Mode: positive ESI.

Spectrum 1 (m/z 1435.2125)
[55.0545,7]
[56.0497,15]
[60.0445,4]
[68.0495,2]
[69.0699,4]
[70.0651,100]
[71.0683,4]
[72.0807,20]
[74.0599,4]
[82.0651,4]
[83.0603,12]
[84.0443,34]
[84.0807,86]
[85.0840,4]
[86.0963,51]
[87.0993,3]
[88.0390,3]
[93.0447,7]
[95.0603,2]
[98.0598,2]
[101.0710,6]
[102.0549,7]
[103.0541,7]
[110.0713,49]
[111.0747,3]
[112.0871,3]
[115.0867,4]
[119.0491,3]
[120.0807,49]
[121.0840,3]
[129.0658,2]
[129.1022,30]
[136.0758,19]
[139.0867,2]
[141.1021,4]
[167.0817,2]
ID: Fragments with one fitting formula: 136.0758 C8H10NO+, 129.1022 C6H13N2O+, 120.0807 C8H10N+, 110.0713 C5H8N3+, 103.0541 C8H7+, 102.0549 C4H8NO2+, 101.0710 C4H9N2O+, 93.0447 C5H5N2+, 86.0963 C5H12N+, 84.0807 C5H10N+, 84.0443 C4H6NO+, 83.0603 C4H7N2+, 72.0807 C4H10N+, 70.0651 C4H8N+, 56.0497 C3H6N+, 55.0545 C4H7+. No confident formula. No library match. Retention time: 293 s.

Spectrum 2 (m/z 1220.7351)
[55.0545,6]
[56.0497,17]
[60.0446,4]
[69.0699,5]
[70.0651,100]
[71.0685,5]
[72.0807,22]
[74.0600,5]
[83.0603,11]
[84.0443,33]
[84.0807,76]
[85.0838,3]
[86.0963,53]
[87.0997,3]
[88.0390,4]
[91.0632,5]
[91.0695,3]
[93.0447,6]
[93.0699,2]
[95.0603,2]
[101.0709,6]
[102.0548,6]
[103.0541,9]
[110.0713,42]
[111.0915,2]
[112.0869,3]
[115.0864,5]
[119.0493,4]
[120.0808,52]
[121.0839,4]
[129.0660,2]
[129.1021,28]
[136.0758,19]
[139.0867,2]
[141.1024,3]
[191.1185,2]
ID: Fragments with one fitting formula: 136.0758 C8H10NO+, 129.1021 C6H13N2O+, 120.0808 C8H10N+, 110.0713 C5H8N3+, 103.0541 C8H7+, 102.0548 C4H8NO2+, 101.0709 C4H9N2O+, 93.0447 C5H5N2+, 86.0963 C5H12N+, 84.0807 C5H10N+, 84.0443 C4H6NO+, 83.0603 C4H7N2+, 74.0600 C3H8NO+, 72.0807 C4H10N+, 70.0651 C4H8N+, 69.0699 C5H9+, 56.0497 C3H6N+, 55.0545 C4H7+. No confident formula. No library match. Retention time: 294 s.

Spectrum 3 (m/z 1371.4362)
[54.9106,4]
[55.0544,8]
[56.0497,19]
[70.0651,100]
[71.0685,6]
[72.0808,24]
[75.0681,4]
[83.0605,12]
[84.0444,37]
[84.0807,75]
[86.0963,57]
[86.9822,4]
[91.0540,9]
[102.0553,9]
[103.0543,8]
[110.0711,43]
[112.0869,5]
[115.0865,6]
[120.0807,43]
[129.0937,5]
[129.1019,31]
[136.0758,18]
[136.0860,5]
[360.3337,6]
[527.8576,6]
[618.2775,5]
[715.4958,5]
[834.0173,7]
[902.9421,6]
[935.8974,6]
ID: Fragments with one fitting formula: 136.0758 C8H10NO+, 129.1019 C6H13N2O+, 120.0807 C8H10N+, 115.0865 C5H11N2O+, 110.0711 C5H8N3+, 103.0543 C8H7+, 102.0553 C4H8NO2+, 91.0540 C7H7+, 86.0963 C5H12N+, 84.0807 C5H10N+, 84.0444 C4H6NO+, 83.0605 C4H7N2+, 72.0808 C4H10N+, 70.0651 C4H8N+, 56.0497 C3H6N+, 55.0544 C4H7+. No confident formula. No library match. Retention time: 294 s.

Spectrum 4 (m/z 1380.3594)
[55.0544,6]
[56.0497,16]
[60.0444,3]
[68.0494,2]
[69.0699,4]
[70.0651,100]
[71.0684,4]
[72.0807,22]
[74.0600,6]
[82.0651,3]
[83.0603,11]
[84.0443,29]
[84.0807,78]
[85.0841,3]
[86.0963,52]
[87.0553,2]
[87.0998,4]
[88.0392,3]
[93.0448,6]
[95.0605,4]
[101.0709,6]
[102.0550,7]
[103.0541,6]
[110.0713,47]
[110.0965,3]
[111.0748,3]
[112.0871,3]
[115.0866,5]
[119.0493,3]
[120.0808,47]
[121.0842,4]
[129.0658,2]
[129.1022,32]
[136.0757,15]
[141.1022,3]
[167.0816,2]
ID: Fragments with one fitting formula: 136.0757 C8H10NO+, 129.1022 C6H13N2O+, 120.0808 C8H10N+, 110.0713 C5H8N3+, 103.0541 C8H7+, 102.0550 C4H8NO2+, 101.0709 C4H9N2O+, 93.0448 C5H5N2+, 86.0963 C5H12N+, 84.0807 C5H10N+, 84.0443 C4H6NO+, 83.0603 C4H7N2+, 74.0600 C3H8NO+, 72.0807 C4H10N+, 70.0651 C4H8N+, 56.0497 C3H6N+, 55.0544 C4H7+. No confident formula. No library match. Retention time: 294 s.

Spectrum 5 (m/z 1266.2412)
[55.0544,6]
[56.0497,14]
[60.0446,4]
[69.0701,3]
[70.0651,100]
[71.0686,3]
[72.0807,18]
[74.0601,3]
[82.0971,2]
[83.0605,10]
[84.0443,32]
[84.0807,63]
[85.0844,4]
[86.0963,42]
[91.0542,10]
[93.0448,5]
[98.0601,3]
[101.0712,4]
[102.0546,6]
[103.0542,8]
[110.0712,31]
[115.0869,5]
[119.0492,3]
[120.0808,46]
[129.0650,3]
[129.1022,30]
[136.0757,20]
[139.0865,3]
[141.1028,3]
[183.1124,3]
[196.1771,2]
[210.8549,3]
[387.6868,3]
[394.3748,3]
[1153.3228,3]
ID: Fragments with one fitting formula: 136.0757 C8H10NO+, 129.1022 C6H13N2O+, 120.0808 C8H10N+, 115.0869 C5H11N2O+, 110.0712 C5H8N3+, 103.0542 C8H7+, 102.0546 C4H8NO2+, 93.0448 C5H5N2+, 91.0542 C7H7+, 86.0963 C5H12N+, 84.0807 C5H10N+, 84.0443 C4H6NO+, 83.0605 C4H7N2+, 72.0807 C4H10N+, 70.0651 C4H8N+, 56.0497 C3H6N+, 55.0544 C4H7+. No confident formula. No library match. Retention time: 294 s.

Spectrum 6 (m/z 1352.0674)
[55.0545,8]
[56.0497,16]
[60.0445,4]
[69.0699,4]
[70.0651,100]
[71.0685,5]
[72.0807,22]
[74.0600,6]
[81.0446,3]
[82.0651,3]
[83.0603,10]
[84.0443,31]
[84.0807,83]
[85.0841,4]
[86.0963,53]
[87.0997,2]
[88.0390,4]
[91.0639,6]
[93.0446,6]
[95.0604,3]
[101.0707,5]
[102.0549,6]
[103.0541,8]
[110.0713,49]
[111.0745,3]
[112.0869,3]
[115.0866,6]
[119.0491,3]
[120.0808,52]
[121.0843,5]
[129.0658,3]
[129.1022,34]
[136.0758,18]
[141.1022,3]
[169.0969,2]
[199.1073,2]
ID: Fragments with one fitting formula: 136.0758 C8H10NO+, 129.1022 C6H13N2O+, 120.0808 C8H10N+, 115.0866 C5H11N2O+, 110.0713 C5H8N3+, 103.0541 C8H7+, 102.0549 C4H8NO2+, 101.0707 C4H9N2O+, 93.0446 C5H5N2+, 86.0963 C5H12N+, 84.0807 C5H10N+, 84.0443 C4H6NO+, 83.0603 C4H7N2+, 74.0600 C3H8NO+, 72.0807 C4H10N+, 70.0651 C4H8N+, 56.0497 C3H6N+, 55.0545 C4H7+. No confident formula. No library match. Retention time: 295 s.

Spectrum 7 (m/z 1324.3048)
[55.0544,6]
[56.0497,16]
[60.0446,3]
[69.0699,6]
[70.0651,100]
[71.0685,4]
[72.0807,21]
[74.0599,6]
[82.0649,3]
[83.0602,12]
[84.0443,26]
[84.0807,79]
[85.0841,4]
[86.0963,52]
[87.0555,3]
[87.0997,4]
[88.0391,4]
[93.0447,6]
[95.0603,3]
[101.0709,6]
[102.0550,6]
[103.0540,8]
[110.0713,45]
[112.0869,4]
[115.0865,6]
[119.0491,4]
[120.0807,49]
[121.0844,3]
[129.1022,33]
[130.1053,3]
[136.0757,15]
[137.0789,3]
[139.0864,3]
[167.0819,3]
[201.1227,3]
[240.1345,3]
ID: Fragments with one fitting formula: 136.0757 C8H10NO+, 129.1022 C6H13N2O+, 120.0807 C8H10N+, 115.0865 C5H11N2O+, 110.0713 C5H8N3+, 103.0540 C8H7+, 102.0550 C4H8NO2+, 101.0709 C4H9N2O+, 93.0447 C5H5N2+, 86.0963 C5H12N+, 84.0807 C5H10N+, 84.0443 C4H6NO+, 83.0602 C4H7N2+, 74.0599 C3H8NO+, 72.0807 C4H10N+, 70.0651 C4H8N+, 69.0699 C5H9+, 56.0497 C3H6N+, 55.0544 C4H7+. No confident formula. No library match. Retention time: 295 s.

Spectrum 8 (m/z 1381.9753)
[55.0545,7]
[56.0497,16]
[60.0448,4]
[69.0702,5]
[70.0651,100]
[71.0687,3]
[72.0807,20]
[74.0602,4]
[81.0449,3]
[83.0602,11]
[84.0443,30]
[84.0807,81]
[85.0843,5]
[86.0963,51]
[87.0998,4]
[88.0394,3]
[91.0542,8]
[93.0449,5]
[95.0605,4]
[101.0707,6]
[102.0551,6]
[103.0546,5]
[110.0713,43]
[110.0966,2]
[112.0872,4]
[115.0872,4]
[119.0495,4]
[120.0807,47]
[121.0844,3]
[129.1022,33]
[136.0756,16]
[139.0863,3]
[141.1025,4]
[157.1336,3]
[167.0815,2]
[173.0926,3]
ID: Fragments with one fitting formula: 136.0756 C8H10NO+, 129.1022 C6H13N2O+, 120.0807 C8H10N+, 110.0713 C5H8N3+, 103.0546 C8H7+, 102.0551 C4H8NO2+, 101.0707 C4H9N2O+, 93.0449 C5H5N2+, 91.0542 C7H7+, 86.0963 C5H12N+, 84.0807 C5H10N+, 84.0443 C4H6NO+, 83.0602 C4H7N2+, 72.0807 C4H10N+, 70.0651 C4H8N+, 56.0497 C3H6N+, 55.0545 C4H7+. No confident formula. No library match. Retention time: 295 s.

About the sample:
Organism: Mus musculus
Mass spectrometer: Q Exactive
Run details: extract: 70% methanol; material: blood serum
Title: BAAT knockout mouse metabolome
Keywords: Mouse, bile acid, BAAT
